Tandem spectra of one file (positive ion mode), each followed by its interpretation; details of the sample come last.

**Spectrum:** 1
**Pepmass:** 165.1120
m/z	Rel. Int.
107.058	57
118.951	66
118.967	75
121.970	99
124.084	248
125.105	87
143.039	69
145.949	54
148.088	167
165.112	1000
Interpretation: Ion formula probably C8H13N4+. A better scan would help confirm this. Elutes at 881 s.

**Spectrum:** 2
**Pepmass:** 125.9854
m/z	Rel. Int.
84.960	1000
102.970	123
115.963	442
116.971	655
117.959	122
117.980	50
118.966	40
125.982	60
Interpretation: Reads as inorganic or metal-containing ion. Confidence 0.80. Elutes at 884 s.

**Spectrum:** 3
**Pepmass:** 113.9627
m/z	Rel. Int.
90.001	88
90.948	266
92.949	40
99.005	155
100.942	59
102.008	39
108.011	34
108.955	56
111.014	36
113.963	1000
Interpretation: Reads as inorganic or metal-containing ion. Confidence 0.80. Elutes at 885 s.

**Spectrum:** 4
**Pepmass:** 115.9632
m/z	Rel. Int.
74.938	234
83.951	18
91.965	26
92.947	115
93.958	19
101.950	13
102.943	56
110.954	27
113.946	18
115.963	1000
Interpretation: Reads as inorganic or metal-containing ion. Confidence 0.80. Elutes at 883 s.

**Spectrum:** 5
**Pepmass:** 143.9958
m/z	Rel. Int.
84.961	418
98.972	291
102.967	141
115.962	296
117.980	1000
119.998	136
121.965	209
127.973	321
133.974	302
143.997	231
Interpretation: Reads as inorganic or metal-containing ion. Confidence 0.80. Elutes at 885 s.

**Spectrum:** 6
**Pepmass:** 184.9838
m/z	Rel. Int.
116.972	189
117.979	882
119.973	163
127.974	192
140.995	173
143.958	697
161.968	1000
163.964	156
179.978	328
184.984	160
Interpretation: Reads as inorganic or metal-containing ion. Confidence 0.80. Elutes at 885 s.

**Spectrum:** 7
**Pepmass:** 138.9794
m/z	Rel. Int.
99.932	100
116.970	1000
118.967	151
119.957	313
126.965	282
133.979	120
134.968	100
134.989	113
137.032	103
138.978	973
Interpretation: Reads as inorganic or metal-containing ion. A better scan would help confirm this. Confidence 0.78. Elutes at 882 s.

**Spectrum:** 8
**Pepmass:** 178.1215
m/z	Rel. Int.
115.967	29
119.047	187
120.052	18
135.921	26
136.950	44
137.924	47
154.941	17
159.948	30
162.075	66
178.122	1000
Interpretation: The ion is C11H16NO+. A better scan would help confirm this. Elutes at 880 s.

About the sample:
Source: Mus musculus
Instrument: maXis
Preparation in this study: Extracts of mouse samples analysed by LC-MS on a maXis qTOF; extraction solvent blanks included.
This injection: model: MUP-uPA; genotype: wild type
Study: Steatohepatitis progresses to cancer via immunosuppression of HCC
